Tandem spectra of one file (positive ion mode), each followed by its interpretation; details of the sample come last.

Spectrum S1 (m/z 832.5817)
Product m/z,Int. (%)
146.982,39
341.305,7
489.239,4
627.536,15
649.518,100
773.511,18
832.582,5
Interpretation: A weak lead: PC 38:4, C46H84NO8P, [M+Na]+. It comes off at 1239 s.
Peak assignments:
832.582: C46H84NNaO8P+ precursor
773.511: C43H75NaO8P+ (loss of C3H9N)
341.305: C21H41O3+
146.982: C2H5NaO4P+

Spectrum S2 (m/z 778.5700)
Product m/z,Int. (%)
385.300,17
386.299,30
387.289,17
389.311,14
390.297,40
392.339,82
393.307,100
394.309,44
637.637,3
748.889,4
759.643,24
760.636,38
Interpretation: Best ion formula, uncertain: C45H81NO7P+. A better scan would help confirm this. It comes off at 1292 s.

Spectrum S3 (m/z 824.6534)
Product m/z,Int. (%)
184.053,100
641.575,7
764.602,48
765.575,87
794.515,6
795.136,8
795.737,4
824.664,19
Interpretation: Best ion formula, uncertain: C48H91NO7P+. A better scan would help confirm this. It comes off at 1342 s.

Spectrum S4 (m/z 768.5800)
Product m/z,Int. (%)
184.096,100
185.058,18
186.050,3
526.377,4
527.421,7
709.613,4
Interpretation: A weak lead: PC 36:3, C44H82NO8P, [M+H-H2O]+. What was isolated is the M+2 isotope of that ion. It comes off at 1186 s.

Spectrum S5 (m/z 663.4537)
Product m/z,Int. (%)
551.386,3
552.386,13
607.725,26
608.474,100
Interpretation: Composition C42H64O4P+; not identified further. A better scan would help confirm this. It comes off at 1276 s.

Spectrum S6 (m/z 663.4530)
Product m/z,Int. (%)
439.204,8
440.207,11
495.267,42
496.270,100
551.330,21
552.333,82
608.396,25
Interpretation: Likely Tris(2,4-di-tert-butylphenyl)phosphate, CC(C)(C)c1ccc(OP(=O)(Oc2ccc(C(C)(C)C)cc2C(C)(C)C)Oc2ccc(C(C)(C)C)cc2C(C)(C)C)c(C(C)(C)C)c1 (C42H63O4P, [M+H]+). It comes off at 1266 s.

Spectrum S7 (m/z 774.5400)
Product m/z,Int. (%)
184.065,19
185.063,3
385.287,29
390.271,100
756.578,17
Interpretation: Best ion formula, uncertain: C45H77NO7P+. A better scan would help confirm this. It comes off at 1191 s.

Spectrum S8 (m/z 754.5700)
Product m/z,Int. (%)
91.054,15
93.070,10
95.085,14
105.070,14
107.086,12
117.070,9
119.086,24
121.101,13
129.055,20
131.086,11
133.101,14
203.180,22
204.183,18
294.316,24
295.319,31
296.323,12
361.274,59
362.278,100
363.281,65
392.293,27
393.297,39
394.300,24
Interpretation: Fragments with one fitting formula: 133.101 C10H13+, 131.086 C10H11+, 129.055 C6H9O3+, 121.101 C9H13+, 119.086 C9H11+, 117.070 C9H9+, 107.086 C8H11+, 105.070 C8H9+, 95.085 C7H11+, 93.070 C7H9+, 91.054 C7H7+. It comes off at 1311 s.

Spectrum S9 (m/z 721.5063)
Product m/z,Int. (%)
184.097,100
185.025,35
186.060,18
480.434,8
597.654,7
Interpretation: Best ion formula, uncertain: C38H73O12+. A better scan would help confirm this. Some main peaks are unassigned, so the spectrum may be mixed. It comes off at 1273 s.

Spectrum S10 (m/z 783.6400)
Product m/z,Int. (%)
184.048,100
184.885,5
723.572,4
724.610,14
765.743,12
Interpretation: Best ion formula, uncertain: C45H88N2O6P+. A better scan would help confirm this. It comes off at 1257 s.

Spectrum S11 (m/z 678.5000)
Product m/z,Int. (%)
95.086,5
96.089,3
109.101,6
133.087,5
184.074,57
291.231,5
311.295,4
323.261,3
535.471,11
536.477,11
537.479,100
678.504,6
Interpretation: Fragments with one fitting formula: 133.087 C6H13O3+, 109.101 C8H13+. It comes off at 1084 s.

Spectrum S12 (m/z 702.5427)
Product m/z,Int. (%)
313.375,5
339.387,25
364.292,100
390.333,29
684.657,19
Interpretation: Best ion formula, uncertain: C39H77NO7P+. A better scan would help confirm this. It comes off at 1304 s.

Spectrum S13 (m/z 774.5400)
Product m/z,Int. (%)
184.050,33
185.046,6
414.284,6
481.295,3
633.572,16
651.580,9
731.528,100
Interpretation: Best ion formula, uncertain: C43H78NNaO7P+. A better scan would help confirm this. It comes off at 1312 s.

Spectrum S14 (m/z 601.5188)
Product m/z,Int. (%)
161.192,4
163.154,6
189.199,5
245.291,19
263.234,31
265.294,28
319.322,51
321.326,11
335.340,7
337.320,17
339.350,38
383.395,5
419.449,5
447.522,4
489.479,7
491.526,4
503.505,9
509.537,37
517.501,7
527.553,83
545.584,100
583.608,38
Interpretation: Best ion formula, uncertain: C39H69O4+. It comes off at 1349 s.

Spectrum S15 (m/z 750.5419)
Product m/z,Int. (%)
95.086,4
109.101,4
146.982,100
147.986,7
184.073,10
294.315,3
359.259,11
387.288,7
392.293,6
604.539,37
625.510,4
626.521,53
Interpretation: Composition C43H77NO7P+; not identified further. It comes off at 1257 s.

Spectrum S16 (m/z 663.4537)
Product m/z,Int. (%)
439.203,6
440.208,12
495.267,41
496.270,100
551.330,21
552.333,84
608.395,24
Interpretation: Likely Tris(2,4-di-tert-butylphenyl)phosphate, CC(C)(C)c1ccc(OP(=O)(Oc2ccc(C(C)(C)C)cc2C(C)(C)C)Oc2ccc(C(C)(C)C)cc2C(C)(C)C)c(C(C)(C)C)c1 (C42H63O4P, [M+H]+). It comes off at 1275 s.

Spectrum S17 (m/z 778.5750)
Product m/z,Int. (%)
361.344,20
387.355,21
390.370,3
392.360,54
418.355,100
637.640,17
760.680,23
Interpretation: Best ion formula, uncertain: C45H81NO7P+. It comes off at 1313 s.

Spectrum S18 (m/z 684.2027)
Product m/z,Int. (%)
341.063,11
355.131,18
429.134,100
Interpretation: Likely siloxane background ion. A better scan would help confirm this. It comes off at 1304 s.

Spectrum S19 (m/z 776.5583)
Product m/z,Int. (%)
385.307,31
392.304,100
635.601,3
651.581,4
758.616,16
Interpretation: Best ion formula, uncertain: C45H79NO7P+. A better scan would help confirm this. It comes off at 1288 s.

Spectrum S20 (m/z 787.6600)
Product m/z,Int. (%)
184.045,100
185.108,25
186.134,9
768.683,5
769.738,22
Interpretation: Best ion formula, uncertain: C45H90N2O6P+. What was isolated is the M+2 isotope of that ion. It comes off at 1331 s.

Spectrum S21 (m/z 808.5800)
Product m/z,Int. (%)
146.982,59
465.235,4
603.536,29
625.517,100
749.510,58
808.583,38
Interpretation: Best ion formula, uncertain: C44H84NNaO8P+. It comes off at 1250 s.
Peak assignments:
808.583: C44H84NNaO8P+ precursor
749.510: C41H75NaO8P+ (loss of C3H9N)
146.982: C2H5NaO4P+

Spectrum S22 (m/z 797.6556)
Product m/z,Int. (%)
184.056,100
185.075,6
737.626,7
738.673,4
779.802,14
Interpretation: Best ion formula, uncertain: C46H90N2O6P+. A better scan would help confirm this. Some main peaks are unassigned, so the spectrum may be mixed. It comes off at 1292 s.

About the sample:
Organism: Homo sapiens
Acquired on: LTQ Velos ETD
Run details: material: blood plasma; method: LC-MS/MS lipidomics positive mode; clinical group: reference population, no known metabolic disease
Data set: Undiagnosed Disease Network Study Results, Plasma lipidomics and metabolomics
